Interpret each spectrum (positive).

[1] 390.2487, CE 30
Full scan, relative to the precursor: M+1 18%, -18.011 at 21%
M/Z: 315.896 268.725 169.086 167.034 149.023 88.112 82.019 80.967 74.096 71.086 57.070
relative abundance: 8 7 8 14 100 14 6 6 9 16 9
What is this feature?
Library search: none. Formula: undetermined. Small ions: 169.086 C9H13O3+, 88.112 C5H14N+, 74.096 C4H12N+, 71.086 C5H11+, 57.070 C4H9+. It comes off at 972 s.

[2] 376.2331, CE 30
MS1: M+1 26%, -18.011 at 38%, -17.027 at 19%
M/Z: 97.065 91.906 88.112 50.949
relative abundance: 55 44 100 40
assignment: [C6H9O+] - [C5H14N+] -
What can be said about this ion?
Best ion formula, uncertain: C18H34NO7+. This scan alone may not settle the call. Estimated probability 0.87. It comes off at 972 s.

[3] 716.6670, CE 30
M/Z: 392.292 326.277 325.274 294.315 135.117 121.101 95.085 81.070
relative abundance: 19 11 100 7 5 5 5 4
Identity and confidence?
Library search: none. Formula candidates: C43H91NO4P+ 0.11. Small ions: 95.085 C7H11+. The spectrum may be mixed. It comes off at 973 s.

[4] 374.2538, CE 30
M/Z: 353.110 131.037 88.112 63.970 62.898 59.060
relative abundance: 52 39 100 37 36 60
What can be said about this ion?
Best ion formula, uncertain: C19H36NO6+. This scan alone may not settle the call. Much of the strong signal is not assigned to this ion. The spectrum may be mixed. It comes off at 973 s.

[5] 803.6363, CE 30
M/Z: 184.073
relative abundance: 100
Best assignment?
Probably PC 37:1, C45H88NO8P, as [M+H]+. The selected precursor is its M+1 isotope peak. Estimated probability 0.78. The spectrum may be mixed. It comes off at 973 s.

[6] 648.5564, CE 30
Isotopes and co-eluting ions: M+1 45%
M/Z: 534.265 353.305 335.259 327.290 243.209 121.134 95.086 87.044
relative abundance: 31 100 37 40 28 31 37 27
assignment: - [C22H41O3+] - - [C18H27+] - [C7H11+] [C4H7O2+]
Identity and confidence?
Best ion formula, uncertain: C40H74NO5+. It comes off at 973 s.

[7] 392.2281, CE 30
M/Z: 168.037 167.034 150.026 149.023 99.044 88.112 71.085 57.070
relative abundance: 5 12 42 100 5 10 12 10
assignment: - [C8H7O4+] - [C8H5O3+] [C5H7O2+] - [C5H11+] [C4H9+]
What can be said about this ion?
Best ion formula, uncertain: C18H34NO8+. The call may need more than this one scan. Estimated probability 0.73. The spectrum may be mixed. It comes off at 974 s.

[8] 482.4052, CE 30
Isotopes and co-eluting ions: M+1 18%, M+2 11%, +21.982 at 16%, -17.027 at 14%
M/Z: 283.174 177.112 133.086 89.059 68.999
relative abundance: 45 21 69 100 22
assignment: [C12H27O7+] - - - -
Identity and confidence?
Tentatively CCCCCCCCCCCCCOCCOCCOCCOCCOCCOCCO or a related isomer (C25H52O7, [M+NH4]+). Estimated probability 0.52. It comes off at 974 s.
Ranked candidates for C25H52O7 [M+NH4]+: CCCCCCCCCCCCCOCCOCCOCCOCCOCCOCCO, p=0.45; none of these, p=0.55

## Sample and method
Instrument: Thermo Orbitrap ID-X Tribrid
Study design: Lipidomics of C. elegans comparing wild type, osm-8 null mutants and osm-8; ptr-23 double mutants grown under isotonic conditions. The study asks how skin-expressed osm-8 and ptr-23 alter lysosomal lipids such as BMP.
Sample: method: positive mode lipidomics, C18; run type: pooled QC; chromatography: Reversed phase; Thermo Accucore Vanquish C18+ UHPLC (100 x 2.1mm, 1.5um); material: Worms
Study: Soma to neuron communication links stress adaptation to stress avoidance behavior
